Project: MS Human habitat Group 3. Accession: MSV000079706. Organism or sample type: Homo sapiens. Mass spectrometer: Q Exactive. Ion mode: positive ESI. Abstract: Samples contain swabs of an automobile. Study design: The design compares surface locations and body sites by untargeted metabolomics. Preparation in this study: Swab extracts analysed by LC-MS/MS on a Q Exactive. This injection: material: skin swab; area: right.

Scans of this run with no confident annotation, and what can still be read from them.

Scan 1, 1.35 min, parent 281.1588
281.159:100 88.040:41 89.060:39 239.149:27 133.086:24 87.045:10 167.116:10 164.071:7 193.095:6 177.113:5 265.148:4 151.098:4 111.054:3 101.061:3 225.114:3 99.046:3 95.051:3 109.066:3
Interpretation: Mass differences fit C2H2O to 239.149. By mass alone: 89.060 C4H9O2+, 88.040 C3H6NO2+, 87.045 C4H7O2+.

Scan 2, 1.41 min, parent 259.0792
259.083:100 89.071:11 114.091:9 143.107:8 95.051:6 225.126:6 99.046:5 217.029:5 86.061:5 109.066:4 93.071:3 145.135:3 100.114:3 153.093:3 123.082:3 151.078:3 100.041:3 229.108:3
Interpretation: By mass alone: 89.071 C3H9N2O+, 86.061 C4H8NO+.

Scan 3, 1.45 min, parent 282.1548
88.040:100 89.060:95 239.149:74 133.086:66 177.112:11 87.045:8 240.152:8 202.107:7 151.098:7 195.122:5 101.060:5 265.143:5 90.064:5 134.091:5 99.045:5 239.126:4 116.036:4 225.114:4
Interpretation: [M+H]+ of C11H23NO7; best candidate, uncertain: NC(=O)OCCOCCOCCOCCOCCO. Estimated probability 0.67.
Annotated peaks: 87.045: C4H7O2+; 88.040: C3H6NO2+; 89.060: C4H9O2+; 99.045: C5H7O2+; 101.060: C5H9O2+; 195.122: C8H19O5+ (C3H5NO2 lost); 202.107: C9H16NO4+ (C2H8O3 lost); 239.149: C10H23O6+ (HNCO lost)
Chance of each structure for C11H23NO7 [M+H]+: NC(=O)OCCOCCOCCOCCOCCO: 0.67; other: 0.33

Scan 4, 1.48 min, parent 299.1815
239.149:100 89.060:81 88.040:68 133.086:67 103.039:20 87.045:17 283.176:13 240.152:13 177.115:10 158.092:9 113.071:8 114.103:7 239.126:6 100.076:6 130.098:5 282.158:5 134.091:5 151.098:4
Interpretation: Likely NC(=O)OCCOCCOCCOCCOCCO (C11H23NO7, [M+NH4]+). Estimated probability 0.72.
Annotated peaks: 87.045: C4H7O2+; 88.040: C3H6NO2+; 89.060: C4H9O2+ (*CCOCCO); 100.076: C5H10NO+; 103.039: C4H7O3+; 113.071: C5H9N2O+; 239.149: C10H23O6+ (*OCCOCCOCCOCCOCCO)
Chance of each structure for C11H23NO7 [M+NH4]+: NC(=O)OCCOCCOCCOCCOCCO: 0.72; other: 0.28

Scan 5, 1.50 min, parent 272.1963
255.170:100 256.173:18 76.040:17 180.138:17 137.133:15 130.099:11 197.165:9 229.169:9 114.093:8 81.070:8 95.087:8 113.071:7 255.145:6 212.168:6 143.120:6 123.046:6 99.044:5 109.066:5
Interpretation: Mass differences fit NH3 to 255.170. Candidate ion formulas, none certain: C13H26N3O3+, score 0.96. Top candidate: [M+H]+ of C13H25N3O3. If C13H26N3O3+: main product ions: 255.170 C13H23N2O3+, 197.165 C11H21N2O+, 180.138 C11H18NO+, 137.133 C10H17+, 113.071 C5H9N2O+, 99.044 C5H7O2+, 81.070 C6H9+, 76.040 C2H6NO2+.

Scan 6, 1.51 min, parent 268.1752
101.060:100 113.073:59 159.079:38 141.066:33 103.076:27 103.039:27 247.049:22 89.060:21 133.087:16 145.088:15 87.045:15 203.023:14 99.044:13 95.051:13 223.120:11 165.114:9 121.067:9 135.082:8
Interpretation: Likely formula C11H22O6 ([M+NH4]+, ion C11H26NO6+).

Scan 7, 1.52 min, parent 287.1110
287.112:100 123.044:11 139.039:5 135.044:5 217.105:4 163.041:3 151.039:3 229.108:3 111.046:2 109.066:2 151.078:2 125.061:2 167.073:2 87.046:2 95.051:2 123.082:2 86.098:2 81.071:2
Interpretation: By mass alone: 123.044 C7H7O2+.

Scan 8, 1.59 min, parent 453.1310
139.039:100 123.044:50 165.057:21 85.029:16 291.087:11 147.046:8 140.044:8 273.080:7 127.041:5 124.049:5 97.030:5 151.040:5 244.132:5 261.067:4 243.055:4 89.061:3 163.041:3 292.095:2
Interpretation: By mass alone: 123.044 C7H7O2+, 85.029 C4H5O2+.

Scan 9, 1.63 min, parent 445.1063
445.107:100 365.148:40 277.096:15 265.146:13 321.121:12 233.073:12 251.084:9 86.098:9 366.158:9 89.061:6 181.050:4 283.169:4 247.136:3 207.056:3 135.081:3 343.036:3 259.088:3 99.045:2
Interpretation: By mass alone: 135.081 C9H11O+.

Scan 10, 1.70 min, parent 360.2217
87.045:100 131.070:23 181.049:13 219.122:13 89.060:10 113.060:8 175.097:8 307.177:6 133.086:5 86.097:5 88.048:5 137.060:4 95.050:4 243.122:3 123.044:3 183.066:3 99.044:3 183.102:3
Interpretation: Ion formula probably C14H34NO9+. Estimated probability 0.58.
Annotated peaks: 87.045: C4H7O2+; 89.060: C4H9O2+; 95.050: C6H7O+; 113.060: C6H9O2+; 131.070: C6H11O3+; 137.060: C8H9O2+; 175.097: C8H15O4+; 181.049: C9H9O4+; 307.177: C14H27O7+ (2 H2O + NH3 lost)

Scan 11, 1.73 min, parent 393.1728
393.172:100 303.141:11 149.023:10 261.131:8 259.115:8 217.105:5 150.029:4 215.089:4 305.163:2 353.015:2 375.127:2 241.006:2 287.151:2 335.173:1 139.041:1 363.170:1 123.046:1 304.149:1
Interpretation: Mass differences fit C5H8O4 to 261.131.

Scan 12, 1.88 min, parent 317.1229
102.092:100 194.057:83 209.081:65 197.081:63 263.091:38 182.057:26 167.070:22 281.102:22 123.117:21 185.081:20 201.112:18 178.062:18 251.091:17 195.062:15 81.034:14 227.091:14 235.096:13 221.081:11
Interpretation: Likely formula C14H20O8 ([M+H]+, ion C14H21O8+). Estimated probability 0.94.
Annotated peaks: 81.034: C5H5O+; 123.117: C9H15+; 167.070: C9H11O3+; 178.062: C10H10O3+•; 182.057: C9H10O4+•; 185.081: C9H13O4+; 194.057: C10H10O4+•; 197.081: C10H13O4+; 201.112: C10H17O4+; 209.081: C11H13O4+; 221.081: C12H13O4+ (C2H8O4 lost); 227.091: C11H15O5+ (C3H6O3 lost); 235.096: C13H15O4+ (CH6O4 lost); 251.091: C13H15O5+ (CH6O3 lost); 263.091: C14H15O5+ (3 H2O lost); 281.102: C14H17O6+ (2 H2O lost)

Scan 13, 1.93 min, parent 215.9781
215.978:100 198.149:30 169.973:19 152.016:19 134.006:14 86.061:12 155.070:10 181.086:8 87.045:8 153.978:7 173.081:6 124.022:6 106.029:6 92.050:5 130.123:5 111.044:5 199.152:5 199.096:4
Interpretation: Composition C7H6NO3S2+; not identified further.

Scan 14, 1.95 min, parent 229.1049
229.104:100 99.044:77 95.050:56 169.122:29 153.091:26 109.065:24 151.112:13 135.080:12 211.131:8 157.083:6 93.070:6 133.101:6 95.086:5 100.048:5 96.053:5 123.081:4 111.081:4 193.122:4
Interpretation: Ion formula probably C9H18NaO5+. This spectrum alone may not be enough to confirm it. Estimated probability 0.65.
Annotated peaks: 93.070: C7H9+; 95.050: C6H7O+; 95.086: C7H11+; 99.044: C5H7O2+; 109.065: C7H9O+; 111.081: C7H11O+; 123.081: C8H11O+; 135.080: C9H11O+ (H7NaO4 lost); 153.091: C9H13O2+ (H5NaO3 lost); 157.083: C6H14NaO3+ (C3H4O2 lost); 229.104: C9H18NaO5+ (precursor)

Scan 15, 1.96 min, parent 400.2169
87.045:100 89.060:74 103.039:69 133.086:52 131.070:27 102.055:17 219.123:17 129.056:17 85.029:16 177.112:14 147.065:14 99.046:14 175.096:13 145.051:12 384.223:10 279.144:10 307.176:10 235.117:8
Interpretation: Candidate ion formulas, none certain: C16H34NO10+, score 0.83. If C16H34NO10+: fragment formulas: 307.176 C14H27O7+, 279.144 C12H23O7+, 235.117 C10H19O6+, 219.123 C10H19O5+, 175.096 C8H15O4+, 147.065 C6H11O4+, 131.070 C6H11O3+, 103.039 C4H7O3+, 89.060 C4H9O2+, 87.045 C4H7O2+, 85.029 C4H5O2+.

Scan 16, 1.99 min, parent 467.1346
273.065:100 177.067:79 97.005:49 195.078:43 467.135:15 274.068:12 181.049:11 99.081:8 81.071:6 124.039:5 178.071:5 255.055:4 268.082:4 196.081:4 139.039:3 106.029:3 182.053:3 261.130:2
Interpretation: By mass alone: 99.081 C6H11O+, 81.071 C6H9+.

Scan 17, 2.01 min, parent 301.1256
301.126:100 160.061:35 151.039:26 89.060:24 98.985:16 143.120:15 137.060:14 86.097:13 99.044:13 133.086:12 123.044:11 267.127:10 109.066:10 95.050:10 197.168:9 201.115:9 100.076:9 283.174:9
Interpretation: By mass alone: 123.044 C7H7O2+, 100.076 C5H10NO+, 99.044 C5H7O2+, 95.050 C6H7O+, 89.060 C4H9O2+, 86.097 C5H12N+.

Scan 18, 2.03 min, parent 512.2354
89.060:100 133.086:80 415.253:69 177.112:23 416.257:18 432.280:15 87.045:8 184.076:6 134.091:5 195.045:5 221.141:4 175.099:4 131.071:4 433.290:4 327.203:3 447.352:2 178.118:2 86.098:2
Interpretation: Likely O=S(=O)(O)OCCOCCOCCOCCOCCOCCOCCOCCOCCO (C18H38O13S, [M+NH4]+). Estimated probability 0.71.
Annotated peaks: 89.060: C4H9O2+ (*CCOCCO); 184.076: C12H10NO+; 195.045: C13H7O2+; 415.253: C18H39O10+ (*OCCOCCOCCOCCOCCOCCOCCOCCOCCO)
Chance of each structure for C18H38O13S [M+NH4]+: O=S(=O)(O)OCCOCCOCCOCCOCCOCCOCCOCCOCCO: 0.71; other: 0.29

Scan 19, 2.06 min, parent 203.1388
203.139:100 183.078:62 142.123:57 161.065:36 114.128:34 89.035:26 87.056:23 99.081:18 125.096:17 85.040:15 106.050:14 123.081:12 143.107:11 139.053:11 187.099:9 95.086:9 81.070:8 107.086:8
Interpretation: Composition C9H19N2O3+; not identified further. Estimated probability 0.99.
Annotated peaks: 81.070: C6H9+; 85.040: C3H5N2O+; 87.056: C3H7N2O+; 89.035: C2H5N2O2+; 95.086: C7H11+; 99.081: C6H11O+; 106.050: C3H8NO3+ (C6H11N lost); 107.086: C8H11+ (CH8N2O3 lost); 114.128: C7H16N+ (C2H3NO3 lost); 123.081: C8H11O+ (CH8N2O2 lost); 125.096: C8H13O+ (CH6N2O2 lost); 142.123: C8H16NO+ (CH3NO2 lost); 143.107: C8H15O2+ (CH4N2O lost); 203.139: C9H19N2O3+ (precursor)

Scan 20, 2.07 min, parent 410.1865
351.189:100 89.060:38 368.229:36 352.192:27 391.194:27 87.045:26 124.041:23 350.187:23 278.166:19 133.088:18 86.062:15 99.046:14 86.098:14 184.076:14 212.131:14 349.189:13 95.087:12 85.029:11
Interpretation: By mass alone: 89.060 C4H9O2+, 87.045 C4H7O2+.

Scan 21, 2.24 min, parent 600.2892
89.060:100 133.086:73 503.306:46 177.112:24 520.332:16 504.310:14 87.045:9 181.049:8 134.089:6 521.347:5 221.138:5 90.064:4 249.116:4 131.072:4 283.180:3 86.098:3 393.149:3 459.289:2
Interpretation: [M+NH4]+ of C22H46O15S; best candidate, uncertain: O=S(=O)(O)OCCOCCOCCOCCOCCOCCOCCOCCOCCOCCOCCO. Estimated probability 0.66.
Annotated peaks: 87.045: C4H7O2+; 89.060: C4H9O2+; 181.049: C9H9O4+; 221.138: C10H21O5+; 249.116: C11H21O4S+; 503.306: C22H47O12+ (H3NO3S lost)
Chance of each structure for C22H46O15S [M+NH4]+: O=S(=O)(O)OCCOCCOCCOCCOCCOCCOCCOCCOCCOCCOCCO: 0.66; other: 0.34

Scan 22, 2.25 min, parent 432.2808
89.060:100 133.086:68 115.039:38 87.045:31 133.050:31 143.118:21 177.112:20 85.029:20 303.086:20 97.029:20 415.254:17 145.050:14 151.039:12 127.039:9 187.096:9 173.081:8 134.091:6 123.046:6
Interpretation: Ion formula probably C18H42NO10+. Estimated probability 0.60.
Annotated peaks: 85.029: C4H5O2+; 87.045: C4H7O2+; 89.060: C4H9O2+; 97.029: C5H5O2+; 115.039: C5H7O3+; 127.039: C6H7O3+; 133.050: C5H9O4+; 145.050: C6H9O4+; 151.039: C8H7O3+; 173.081: C8H13O4+; 187.096: C9H15O4+; 415.254: C18H39O10+ (NH3 lost)

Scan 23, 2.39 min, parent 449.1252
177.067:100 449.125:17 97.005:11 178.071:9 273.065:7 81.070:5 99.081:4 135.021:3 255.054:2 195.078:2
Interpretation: [M+H]+ of C15H31O9P3; best candidate, uncertain: CCC1(COP(C)(=O)OCC2(CC)COP(C)(=O)OC2)COP(C)(=O)OC1. Estimated probability 0.68.
Annotated peaks: 81.070: C6H9+; 97.005: CH6O3P+; 99.081: C6H11O+; 177.067: C7H14O3P+; 273.065: C8H19O6P2+; 449.125: C15H32O9P3+ (precursor)
Chance of each structure for C15H31O9P3 [M+H]+: CCC1(COP(C)(=O)OCC2(CC)COP(C)(=O)OC2)COP(C)(=O)OC1: 0.68; other: 0.32

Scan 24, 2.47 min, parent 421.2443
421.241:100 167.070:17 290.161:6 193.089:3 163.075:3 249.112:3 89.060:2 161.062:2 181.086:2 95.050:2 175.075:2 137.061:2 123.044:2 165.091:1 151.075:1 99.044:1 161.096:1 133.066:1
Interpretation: By mass alone: 99.044 C5H7O2+, 95.050 C6H7O+, 89.060 C4H9O2+.

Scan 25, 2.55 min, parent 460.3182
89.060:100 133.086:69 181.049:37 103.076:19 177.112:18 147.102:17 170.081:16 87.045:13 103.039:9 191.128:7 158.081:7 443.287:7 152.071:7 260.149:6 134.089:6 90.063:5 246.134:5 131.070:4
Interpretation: By mass alone: 103.076 C5H11O2+, 103.039 C4H7O3+, 89.060 C4H9O2+, 87.045 C4H7O2+. Candidate ion formulas, none certain: C24H47NO5P+, score 0.25.
